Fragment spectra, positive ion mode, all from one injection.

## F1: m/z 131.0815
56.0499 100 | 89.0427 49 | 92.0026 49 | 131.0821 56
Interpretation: Likely formula C5H10N2O2 ([M+H]+, ion C5H11N2O2+). Estimated probability 0.72. The spectrum may be mixed. It comes off at 27.7 min. CE 53.
Peak formulas, by exact mass: 56.0499: C3H6N+ loss of C2H5NO2 | 131.0821: C5H11N2O2+ precursor

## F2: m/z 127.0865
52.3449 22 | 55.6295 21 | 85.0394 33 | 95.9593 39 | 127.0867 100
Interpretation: Best ion formula, uncertain: C6H11N2O+. Another ion of the same compound would help confirm this. It comes off at 27.7 min. CE 53.

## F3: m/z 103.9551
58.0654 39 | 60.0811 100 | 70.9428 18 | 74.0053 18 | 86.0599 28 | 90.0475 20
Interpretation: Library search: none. No formula scored well. The spectrum may be mixed. It comes off at 27.7 min. CE 53.

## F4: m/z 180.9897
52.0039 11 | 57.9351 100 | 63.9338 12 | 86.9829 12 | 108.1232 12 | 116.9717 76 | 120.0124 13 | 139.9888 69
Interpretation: Reads as inorganic or metal-containing ion. Estimated probability 0.80. It comes off at 27.8 min. CE 53.

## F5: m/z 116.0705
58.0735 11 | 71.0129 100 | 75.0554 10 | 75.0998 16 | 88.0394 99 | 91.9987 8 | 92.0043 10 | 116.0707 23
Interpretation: Likely formula C5H9NO2 ([M+H]+, ion C5H10NO2+). Estimated probability 0.90. It comes off at 28.0 min. CE 53.
Chance of each structure for C5H9NO2 [M+H]+: 0.10 3-ethoxyprop-2-enamide, CCOC=CC(N)=O | 0.90 other
Peak formulas, by exact mass: 71.0129: C3H3O2+ loss of C2H7N | 88.0394: C3H6NO2+ loss of C2H4 | 116.0707: C5H10NO2+ precursor

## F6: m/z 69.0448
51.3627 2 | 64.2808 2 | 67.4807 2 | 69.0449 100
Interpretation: Composition C3H5N2+; not identified further. Possibly formed in the source. It comes off at 28.0 min. CE 53.

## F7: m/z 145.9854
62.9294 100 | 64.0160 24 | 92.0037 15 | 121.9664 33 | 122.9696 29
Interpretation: Reads as inorganic or metal-containing ion. Estimated probability 0.80. It comes off at 28.0 min. CE 53.

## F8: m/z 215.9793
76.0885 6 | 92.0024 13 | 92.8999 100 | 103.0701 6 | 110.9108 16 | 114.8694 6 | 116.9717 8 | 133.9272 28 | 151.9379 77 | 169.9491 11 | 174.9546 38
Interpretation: Reads as inorganic or metal-containing ion. Estimated probability 0.80. It comes off at 28.0 min. CE 53.

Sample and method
MS platform: Thermo Q Exactive Orbitrap
Run type: blank
Project: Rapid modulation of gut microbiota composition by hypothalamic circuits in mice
